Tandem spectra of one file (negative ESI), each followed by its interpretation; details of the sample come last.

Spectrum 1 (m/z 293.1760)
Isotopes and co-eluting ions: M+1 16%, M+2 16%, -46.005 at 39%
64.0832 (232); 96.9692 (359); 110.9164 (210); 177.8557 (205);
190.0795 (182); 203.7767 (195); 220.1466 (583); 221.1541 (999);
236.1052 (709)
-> The ion is C17H25O4-. A better scan would help confirm this. Estimated probability 0.98. Eluted at 18.0 min. Collision energy 35.
Peaks: m/z 220.1466 C14H20O2-• | m/z 221.1541 C14H21O2- (loss of C3H4O2) | m/z 236.1052 C13H16O4-•

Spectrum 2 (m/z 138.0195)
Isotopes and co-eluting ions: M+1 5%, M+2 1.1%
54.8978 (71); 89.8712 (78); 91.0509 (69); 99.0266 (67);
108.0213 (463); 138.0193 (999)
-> Ion C6H4NO3-, likely [M-H]- of C6H5NO3; structure open. Eluted at 18.0 min. Collision energy 35.

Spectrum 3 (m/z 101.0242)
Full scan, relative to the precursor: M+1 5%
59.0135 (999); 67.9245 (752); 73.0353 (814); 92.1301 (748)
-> The ion is C4H5O3-. A better scan would help confirm this. Much of the strong signal is not assigned to this ion. Eluted at 18.0 min. Collision energy 35.

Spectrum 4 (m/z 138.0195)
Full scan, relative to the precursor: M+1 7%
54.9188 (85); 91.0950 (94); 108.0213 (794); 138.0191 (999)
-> Ion C6H4NO3-, likely [M-H]- of C6H5NO3; structure open. Eluted at 18.1 min. Collision energy 35.

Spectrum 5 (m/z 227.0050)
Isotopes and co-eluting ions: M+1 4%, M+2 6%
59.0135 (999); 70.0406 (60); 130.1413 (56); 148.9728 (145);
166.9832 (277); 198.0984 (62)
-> Neutral losses: C2H4O2 to 166.9832. Ranked ion formulas (unconfirmed): C6H11O5S2- (72% of fragment height). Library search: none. Eluted at 18.0 min. Collision energy 35.

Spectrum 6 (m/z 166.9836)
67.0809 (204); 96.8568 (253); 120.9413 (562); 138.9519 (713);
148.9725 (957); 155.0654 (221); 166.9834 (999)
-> Reads as inorganic or metal-containing ion. A better scan would help confirm this. Estimated probability 0.78. Eluted at 18.1 min. Collision energy 35.

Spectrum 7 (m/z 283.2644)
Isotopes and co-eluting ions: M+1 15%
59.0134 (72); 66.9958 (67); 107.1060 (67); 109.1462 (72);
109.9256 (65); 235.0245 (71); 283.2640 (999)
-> Tentative composition C18H35O2-. Eluted at 18.1 min. Collision energy 35.

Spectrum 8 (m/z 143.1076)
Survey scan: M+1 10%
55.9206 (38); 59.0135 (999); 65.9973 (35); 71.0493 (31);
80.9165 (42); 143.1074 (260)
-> Ion C8H15O2-, likely [M-H]- of C8H16O2; structure open. Estimated probability 0.87. Eluted at 18.0 min. Collision energy 35.
Ranked candidates for C8H16O2 [M-H]-: Hexyl acetate, CCCCCCOC(C)=O, p=0.25 | none of these, p=0.75
Peaks: m/z 59.0135 C2H3O2- (loss of C6H12) | m/z 143.1074 C8H15O2- precursor

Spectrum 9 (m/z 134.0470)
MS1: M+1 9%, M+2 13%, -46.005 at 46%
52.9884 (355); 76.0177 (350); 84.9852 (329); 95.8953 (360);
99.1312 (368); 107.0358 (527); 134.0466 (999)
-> Tentative composition C5H4N5-. Much of the strong signal is not assigned to this ion. Eluted at 18.0 min. Collision energy 35.

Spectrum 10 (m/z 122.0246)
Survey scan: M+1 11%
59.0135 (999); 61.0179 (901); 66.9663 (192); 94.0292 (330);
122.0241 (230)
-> The ion is C6H4NO2-. A better scan would help confirm this. Eluted at 18.1 min. Collision energy 35.

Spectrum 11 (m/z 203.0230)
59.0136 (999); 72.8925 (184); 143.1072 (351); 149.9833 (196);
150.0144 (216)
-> No confident formula. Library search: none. Eluted at 18.0 min. Collision energy 35.

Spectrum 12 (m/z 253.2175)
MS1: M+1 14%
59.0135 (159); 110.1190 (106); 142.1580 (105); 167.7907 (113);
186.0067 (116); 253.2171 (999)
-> Tentative composition C16H29O2-. Eluted at 18.1 min. Collision energy 35.

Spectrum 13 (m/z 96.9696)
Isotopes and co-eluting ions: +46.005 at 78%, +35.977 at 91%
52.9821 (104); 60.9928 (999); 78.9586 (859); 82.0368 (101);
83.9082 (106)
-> Ion CH2ClO3-, likely [M-H]- of CH3ClO3; structure open. A better scan would help confirm this. Estimated probability 0.79. Eluted at 18.1 min. Collision energy 35.
Ranked candidates: chloromethanetriol, OC(O)(O)Cl as [M-H]-, p=0.23 | Carbonic acid, O=C(O)O as [M+Cl]-, p=0.09 | none of these, p=0.68
Peaks: m/z 60.9928 CHO3- (loss of HCl) | m/z 78.9586 CClO2- (loss of H2O)

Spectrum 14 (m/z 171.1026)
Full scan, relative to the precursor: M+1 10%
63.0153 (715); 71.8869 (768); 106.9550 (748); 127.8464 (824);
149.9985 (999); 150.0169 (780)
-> Tentative composition C9H15O3-. Much of the strong signal is not assigned to this ion. Eluted at 18.0 min. Collision energy 35.

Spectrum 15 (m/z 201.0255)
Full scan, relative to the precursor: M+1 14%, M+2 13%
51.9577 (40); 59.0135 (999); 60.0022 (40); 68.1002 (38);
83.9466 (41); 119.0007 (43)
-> Ranked ion formulas (unconfirmed): C5H13O4S2- (50% of fragment height). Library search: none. Eluted at 18.1 min. Collision energy 35.

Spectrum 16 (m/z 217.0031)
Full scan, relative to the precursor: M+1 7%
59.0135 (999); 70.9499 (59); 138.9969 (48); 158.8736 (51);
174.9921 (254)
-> Neutral losses: C2H2O to 174.9921. Ranked ion formulas (unconfirmed): C4H11O6P2- (69% of fragment height). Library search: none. Eluted at 18.0 min. Collision energy 35.

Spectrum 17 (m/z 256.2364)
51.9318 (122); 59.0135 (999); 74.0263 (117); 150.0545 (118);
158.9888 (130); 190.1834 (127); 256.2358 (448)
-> Ion C16H31O2-, likely [M-H]- of C16H32O2; structure open. Class: Fatty Acyls. What was isolated is the M+1 isotope of that ion. Estimated probability 0.88. Eluted at 18.0 min. Collision energy 35.

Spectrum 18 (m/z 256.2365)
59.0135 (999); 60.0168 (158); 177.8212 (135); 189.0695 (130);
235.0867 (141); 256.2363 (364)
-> Ion C16H31O2-, likely [M-H]- of C16H32O2; structure open. Class: Fatty Acyls. What was isolated is the M+1 isotope of that ion. Estimated probability 0.88. Eluted at 18.1 min. Collision energy 35.

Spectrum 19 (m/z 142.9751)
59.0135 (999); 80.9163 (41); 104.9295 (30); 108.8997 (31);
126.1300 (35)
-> Tentative composition C2H4ClO5-. Another ion of the same compound would help confirm this. Estimated probability 0.85. The spectrum may be mixed. Eluted at 18.1 min. Collision energy 35.

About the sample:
Organism: Vibrio cholerae
Mass spectrometer: Thermo Fusion Orbitrap
Method: hilic neg
Strain: N16961 background
Material: bacterial cells
This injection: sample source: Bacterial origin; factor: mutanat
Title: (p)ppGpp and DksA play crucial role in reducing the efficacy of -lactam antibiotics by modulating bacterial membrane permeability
